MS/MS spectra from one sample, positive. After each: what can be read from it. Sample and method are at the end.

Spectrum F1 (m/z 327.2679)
# major (> 40 %)
327.268 [C23H35O+ precursor], 215.180 [C16H23+], 89.060
# moderate (10–40 %)
309.257 [C23H33+], 291.195, 283.175, 216.183, 201.164 [C15H21+], 199.149 [C15H19+], 161.133 [C12H17+], 149.133 [C11H17+], 147.117 [C11H15+], 135.117 [C10H15+], 133.101 [C10H13+], 133.086, 121.101 [C9H13+], 109.101 [C8H13+], 107.086 [C8H11+], 95.086 [C7H11+], 93.070 [C7H9+], 81.070 [C6H9+], 69.070 [C5H9+], 67.055 [C5H7+]
# minor (≤ 10 %)
310.262, 159.117 [C12H15+], 119.086 [C9H11+], 105.070 [C8H9+], 83.086 [C6H11+]
Assignment: Tentative composition C23H35O+. Confidence 0.78. Retention 268 s.
Possible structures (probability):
- CC(CC=O)C1CCC2C3CCC4CC(O)CCC4(C)C3CC(O)C12C as [M+H-2H2O]+ (in silico) 6%
- C=C=CC(O)C1CCC2C3CCC4CC(O)CCC4(C)C3CCC12C as [M+H-H2O]+ 4%
- C=C1C=CCC23CCC4C(CCC5CC(O)CCC54C)C2CCC13 as [M+H]+ 4%
- none of these 86%

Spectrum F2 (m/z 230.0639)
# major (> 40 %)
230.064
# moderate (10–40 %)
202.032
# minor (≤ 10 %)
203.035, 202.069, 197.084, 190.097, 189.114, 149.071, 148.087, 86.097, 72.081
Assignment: Composition C13H12NOS+; not identified further. A better scan would help confirm this. Retention 277 s.

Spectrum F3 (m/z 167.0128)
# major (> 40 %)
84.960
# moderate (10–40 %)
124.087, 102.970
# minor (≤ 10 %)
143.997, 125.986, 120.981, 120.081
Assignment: Probably not a sample metabolite as such: calcium adduct ion, CaC5H7N2O2+. Confidence 0.86. Retention 269 s.

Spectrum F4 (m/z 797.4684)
# major (> 40 %)
423.363 [C30H47O+], 141.018 [C6H5O4+]
# moderate (10–40 %)
441.373 [C30H49O2+], 424.366, 229.195 [C17H25+], 217.196 [C16H25+], 215.180 [C16H23+], 203.180 [C15H23+], 201.164 [C15H21+], 189.164 [C14H21+], 177.164 [C13H21+], 175.148 [C13H19+], 163.148 [C12H19+], 163.060 [C6H11O5+], 161.133 [C12H17+], 159.029 [C6H7O5+], 149.133 [C11H17+], 145.050 [C6H9O4+], 135.117 [C10H15+], 133.101 [C10H13+], 127.039 [C6H7O3+], 121.101 [C9H13+], 109.101 [C8H13+], 107.086 [C8H11+], 97.029 [C5H5O2+], 95.086 [C7H11+], 91.039 [C3H7O3+], 85.029 [C4H5O2+]
Assignment: [M+H]+ of C42H68O14; a weak lead is Soyasaponin III, CC1(C)CC(O)C2(C)CCC3(C)C(=CCC4C5(C)CCC(OC6OC(C(=O)O)C(O)C(O)C6OC6OC(CO)C(O)C(O)C6O)C(C)(CO)C5CCC43C)C2C1 or something close to it. Confidence 0.52. Retention 267 s.
Possible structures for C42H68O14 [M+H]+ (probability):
- Soyasaponin III, CC1(C)CC(O)C2(C)CCC3(C)C(=CCC4C5(C)CCC(OC6OC(C(=O)O)C(O)C(O)C6OC6OC(CO)C(O)C(O)C6O)C(C)(CO)C5CCC43C)C2C1 29%
- none of these 71%

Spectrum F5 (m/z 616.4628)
# major (> 40 %)
117.091 [C6H13O2+], 59.050 [C3H7O+]
# moderate (10–40 %)
175.133 [C9H19O3+]
# minor (≤ 10 %)
447.350, 233.175 [C12H25O4+], 115.075, 99.081, 60.053, 57.034 [C3H5O+]
Assignment: [M+NH4]+ of C30H62O11, probably PPG (10), CC(O)COC(C)COC(C)COC(C)COC(C)COC(C)COC(C)COC(C)COC(C)COC(C)CO. Class: Organooxygen compounds. Confidence 0.81. Retention 275 s.
Possible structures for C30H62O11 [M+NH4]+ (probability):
- PPG (10), CC(O)COC(C)COC(C)COC(C)COC(C)COC(C)COC(C)COC(C)COC(C)COC(C)CO 81%
- CC(O)COC(C)COC(C)COC(C)COC(C)COCC(C)OCC(C)OCC(C)OCC(C)OCC(C)O 6%
- none of these 13%

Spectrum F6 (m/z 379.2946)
# major (> 40 %)
361.285 [C22H37N2O2+], 255.175, 185.097 [C13H13O+], 95.086 [C7H11+], 72.081 [C4H10N+]
# moderate (10–40 %)
379.296 [C22H39N2O3+ precursor], 362.289, 344.258 [C22H34NO2+], 343.274 [C22H35N2O+], 326.248 [C22H32NO+], 263.237 [C18H31O+], 256.178, 227.179, 203.179 [C15H23+], 171.081 [C12H11O+], 157.102 [C12H13+], 149.132 [C11H17+], 133.101 [C10H13+], 121.101 [C9H13+], 119.086 [C9H11+], 109.101 [C8H13+], 104.107 [C5H14NO+], 102.091 [C5H12NO+], 93.070 [C7H9+], 91.054 [C7H7+], 81.070 [C6H9+], 70.066 [C4H8N+], 67.055 [C5H7+]
Assignment: Likely formula C22H38N2O3 ([M+H]+, ion C22H39N2O3+). Confidence 0.87. Retention 273 s.

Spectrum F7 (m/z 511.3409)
# major (> 40 %)
511.339 [C30H48NaO5+ precursor], 140.068
# moderate (10–40 %)
297.324, 189.869, 187.148 [C14H19+], 185.025, 145.102 [C11H13+], 133.102 [C10H13+], 121.101 [C9H13+], 115.076 [C6H11O2+], 109.101 [C8H13+], 95.886, 95.085 [C7H11+], 93.070 [C7H9+], 83.085 [C6H11+], 81.070 [C6H9+]
Assignment: Tentative composition C30H48NaO5+. This ion alone may not settle the call. Confidence 0.55. Retention 269 s.

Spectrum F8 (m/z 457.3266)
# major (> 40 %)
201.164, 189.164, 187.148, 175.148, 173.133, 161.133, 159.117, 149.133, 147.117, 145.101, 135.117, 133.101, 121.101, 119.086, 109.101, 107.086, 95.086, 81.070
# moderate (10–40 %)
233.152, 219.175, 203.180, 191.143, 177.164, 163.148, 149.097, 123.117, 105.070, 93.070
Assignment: Formula candidates: C24H45N2O6+ 0.63. If right, neutral C24H44N2O6, [M+H]+. Under C24H45N2O6+: assigned ions: 219.175 C15H23O+, 203.180 C15H23+, 201.164 C15H21+, 191.143 C13H19O+, 189.164 C14H21+, 187.148 C14H19+, 177.164 C13H21+, 175.148 C13H19+, 173.133 C13H17+, 163.148 C12H19+, 161.133 C12H17+, 159.117 C12H15+, 149.133 C11H17+, 149.097 C10H13O+, 147.117 C11H15+, 145.101 C11H13+, 135.117 C10H15+, 133.101 C10H13+, 123.117 C9H15+, 121.101 C9H13+, 119.086 C9H11+, 109.101 C8H13+, 107.086 C8H11+, 105.070 C8H9+, 95.086 C7H11+, 93.070 C7H9+, 81.070 C6H9+. Retention 265 s.

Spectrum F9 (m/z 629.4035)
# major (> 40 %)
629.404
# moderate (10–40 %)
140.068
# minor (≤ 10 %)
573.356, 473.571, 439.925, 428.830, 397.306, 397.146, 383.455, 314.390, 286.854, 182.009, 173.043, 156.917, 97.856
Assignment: Composition C35H58NaO8+; not identified further. This ion alone may not settle the call. Retention 269 s.

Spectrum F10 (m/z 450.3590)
# major (> 40 %)
397.311 [C27H41O2+]
# moderate (10–40 %)
415.321 [C27H43O3+], 398.314, 213.164 [C16H21+], 159.117 [C12H15+], 145.102 [C11H13+], 95.086 [C7H11+]
# minor (≤ 10 %)
416.324, 255.210, 241.195 [C18H25+], 227.180 [C17H23+], 215.180 [C16H23+], 199.148 [C15H19+], 173.133 [C13H17+], 171.117 [C13H15+], 161.133 [C12H17+], 147.117 [C11H15+], 135.117 [C10H15+], 133.101 [C10H13+], 123.117 [C9H15+], 121.101 [C9H13+], 119.086 [C9H11+], 109.101 [C8H13+], 107.086 [C8H11+], 105.070 [C8H9+], 97.101 [C7H13+], 93.070 [C7H9+], 81.070 [C6H9+]
Assignment: Likely formula C27H44O4 ([M+NH4]+, ion C27H48NO4+). Class: Steroids and steroid derivatives. Confidence 0.90. Retention 263 s.
Possible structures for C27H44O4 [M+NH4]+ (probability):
- 3beta,7alpha-Dihydroxy-5-cholestenoate, CC(CCCC(C)C1CCC2C3C(O)C=C4CC(O)CCC4(C)C3CCC12C)C(=O)O 17%
- CC(CCCC(C)C1CCC2C3=CCC4CC(O)CCC4(C)C3CC(O)C21C)C(=O)O (in silico) 3%
- none of these 80%

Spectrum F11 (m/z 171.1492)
# major (> 40 %)
171.149 [C9H19N2O+ precursor], 130.061, 89.071 [C3H9N2O+], 72.045 [C3H6NO+]
# moderate (10–40 %)
148.977, 142.147, 130.967, 130.050, 100.112 [C6H14N+], 88.953, 83.086 [C6H11+]
# minor (≤ 10 %)
148.019, 143.150, 130.008, 128.951, 125.961, 113.107 [C6H13N2+], 107.086, 106.963, 97.101 [C7H13+], 95.086, 89.940, 86.097, 84.045 [C4H6NO+], 81.070, 72.081, 69.070 [C5H9+], 55.055 [C4H7+]
Assignment: Likely formula C9H18N2O ([M+H]+, ion C9H19N2O+). Confidence 0.78. Retention 270 s.
Possible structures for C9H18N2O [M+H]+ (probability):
- 2-amino-N-cyclohexylpropanamide, CC(N)C(=O)NC1CCCCC1 12%
- 1-Cyclohexyl-3-ethylurea, CCNC(=O)NC1CCCCC1 12%
- none of these 76%

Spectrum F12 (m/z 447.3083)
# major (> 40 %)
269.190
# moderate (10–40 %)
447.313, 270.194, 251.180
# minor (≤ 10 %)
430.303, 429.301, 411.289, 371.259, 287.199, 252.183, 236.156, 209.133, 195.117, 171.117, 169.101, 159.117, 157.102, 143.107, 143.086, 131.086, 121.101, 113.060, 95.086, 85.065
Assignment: Composition C25H44NaO5+; not identified further. This ion alone may not settle the call. Retention 272 s.

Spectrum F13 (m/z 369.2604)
# major (> 40 %)
369.261 [C19H38NaO5+ precursor]
# moderate (10–40 %)
279.232 [C18H31O2+]
# minor (≤ 10 %)
280.234, 261.221 [C18H29O+], 243.210, 179.144 [C12H19O+], 173.132 [C13H17+], 165.128 [C11H17O+], 161.133 [C12H17+], 159.117 [C12H15+], 151.112 [C10H15O+], 147.117 [C11H15+], 137.133 [C10H17+], 135.117 [C10H15+], 133.101 [C10H13+], 124.087, 123.117 [C9H15+], 121.101 [C9H13+], 119.086 [C9H11+], 109.102 [C8H13+], 107.086 [C8H11+], 105.070 [C8H9+], 97.101 [C7H13+], 95.086 [C7H11+], 93.070 [C7H9+], 83.086 [C6H11+], 81.070 [C6H9+], 67.055 [C5H7+]
Assignment: Tentative composition C19H38NaO5+. A better scan would help confirm this. Confidence 0.72. Retention 277 s.

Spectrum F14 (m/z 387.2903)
# major (> 40 %)
369.280 [C25H37O2+], 325.275, 161.133 [C12H17+], 159.117 [C12H15+], 81.070 [C6H9+]
# moderate (10–40 %)
387.295, 337.252 [C24H33O+], 307.263 [C20H35O2+], 289.253 [C20H33O+], 173.133 [C13H17+], 147.117 [C11H15+], 145.101 [C11H13+], 135.117 [C10H15+], 133.102 [C10H13+], 131.086 [C10H11+], 123.117 [C9H15+], 121.101 [C9H13+], 119.086 [C9H11+], 115.076 [C6H11O2+], 109.101 [C8H13+], 107.086 [C8H11+], 105.070 [C8H9+], 95.085 [C7H11+], 89.060, 83.086 [C6H11+]
# minor (≤ 10 %)
271.242 [C20H31+], 213.164 [C16H21+], 195.138 [C12H19O2+]
Assignment: [M+H-2H2O]+ of C25H42O5; probably COC(=O)CCC(C)C1CCC2C3C(O)C(O)C4CC(O)CCC4(C)C3CCC12C or a near isomer. Class: Steroids and steroid derivatives. Confidence 0.81. Retention 278 s.
Possible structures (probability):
- COC(=O)CCC(C)C1CCC2C3C(O)C(O)C4CC(O)CCC4(C)C3CCC12C as [M+H-2H2O]+ 22%
- COC(=O)CCC(C)C1CCC2C3C(O)CC4(O)CC(O)CCC4(C)C3CCC12C as [M+H-2H2O]+ 8%
- COC(=O)CCC(C)C1CCC2C3CC(=O)C4CC(O)CCC4(C)C3CCC12C as [M+H-H2O]+ 4%
- none of these 66%

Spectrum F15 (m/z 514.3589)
# major (> 40 %)
514.358 [C28H52NO5S+ precursor]
# moderate (10–40 %)
245.154 [C16H21O2+], 229.144 [C12H21O4+], 201.165 [C15H21+], 199.148 [C15H19+], 187.148 [C14H19+], 185.133 [C14H17+], 175.149 [C13H19+], 173.133 [C13H17+], 161.132 [C12H17+], 147.117 [C11H15+], 119.086 [C9H11+], 109.101 [C8H13+], 95.086 [C7H11+], 81.070 [C6H9+]
# minor (≤ 10 %)
356.971, 191.142 [C13H19O+], 189.164 [C14H21+], 183.116, 159.117 [C12H15+], 157.101 [C12H13+], 149.133 [C11H17+], 145.101 [C11H13+], 135.116 [C10H15+], 133.101 [C10H13+], 121.102 [C9H13+], 107.086 [C8H11+], 67.055 [C5H7+]
Assignment: Tentative composition C28H52NO5S+. A better scan would help confirm this. Confidence 0.74. Retention 263 s.

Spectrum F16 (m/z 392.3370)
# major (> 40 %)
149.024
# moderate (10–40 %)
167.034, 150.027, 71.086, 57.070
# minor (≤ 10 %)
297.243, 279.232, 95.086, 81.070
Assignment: Low-mass fragments fit 71.086 C5H11+, 57.070 C4H9+. Retention 264 s.

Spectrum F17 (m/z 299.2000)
# major (> 40 %)
299.200 [C20H27O2+ precursor], 145.101 [C11H13+], 133.087, 95.086 [C7H11+], 89.060, 81.070 [C6H9+]
# moderate (10–40 %)
283.174, 280.235, 262.225, 131.049 [C9H7O+], 123.117 [C9H15+], 121.101 [C9H13+], 109.101 [C8H13+], 107.086 [C8H11+], 96.089, 82.073, 69.070 [C5H9+], 67.055 [C5H7+], 57.070 [C4H9+]
# minor (≤ 10 %)
177.112, 133.102 [C10H13+], 110.105, 108.089, 97.102 [C7H13+], 93.070 [C7H9+], 87.044 [C4H7O2+], 83.086 [C6H11+], 68.058
Assignment: Tentative composition C20H27O2+. Confidence 0.76. Retention 277 s.
Possible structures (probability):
- CC(C)(O)c1ccc2c(c1)CCC1C(C)(C(=O)O)CCCC21C as [M+H-H2O]+ 17%
- C=C(C)c1ccc2c(c1)CCC1C(C)(C(=O)O)CCCC21C as [M+H]+ 12%
- C=CCc1ccc2c(c1)CCC1C(C)(C(=O)O)CCCC21C as [M+H]+ 7%
- none of these 64%

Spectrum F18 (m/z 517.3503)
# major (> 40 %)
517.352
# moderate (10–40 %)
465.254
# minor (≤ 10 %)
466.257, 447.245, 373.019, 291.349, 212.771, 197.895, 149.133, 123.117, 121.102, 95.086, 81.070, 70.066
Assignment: Low-mass fragments fit 149.133 C11H17+, 123.117 C9H15+, 121.102 C9H13+, 95.086 C7H11+, 81.070 C6H9+, 70.066 C4H8N+. Retention 266 s.

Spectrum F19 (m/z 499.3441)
# major (> 40 %)
499.344 [C31H47O5+ precursor]
# moderate (10–40 %)
95.085 [C7H11+], 59.050 [C3H7O+]
# minor (≤ 10 %)
199.150, 189.163 [C14H21+], 188.070, 175.133 [C9H19O3+], 159.117 [C12H15+], 151.075 [C9H11O2+], 133.101 [C10H13+], 126.022, 121.102 [C9H13+], 117.091 [C6H13O2+], 116.070, 109.101 [C8H13+], 93.070 [C7H9+], 67.055 [C5H7+], 55.909, 55.086
Assignment: Tentative composition C31H47O5+. A better scan would help confirm this. Confidence 0.81. Retention 265 s.

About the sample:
Species: Mus musculus
MS platform: Q Exactive
Material: feces
Strain: C57BL/6N
Method: C18 UHPLC, Q Exactive, positive mode
Data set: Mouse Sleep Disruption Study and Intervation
